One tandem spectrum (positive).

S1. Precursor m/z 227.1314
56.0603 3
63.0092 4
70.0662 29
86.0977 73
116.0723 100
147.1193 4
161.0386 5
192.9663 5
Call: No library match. No confident formula. Low-mass fragments fit 86.0977 C5H12N+, 70.0662 C4H8N+. Commonly read as 86.0977 (leucine or isoleucine immonium), 70.0662 (proline immonium), though other structures fit. Eluted at 201 s.

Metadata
Species: Mus musculus
Instrument: Q Exactive
Dataset: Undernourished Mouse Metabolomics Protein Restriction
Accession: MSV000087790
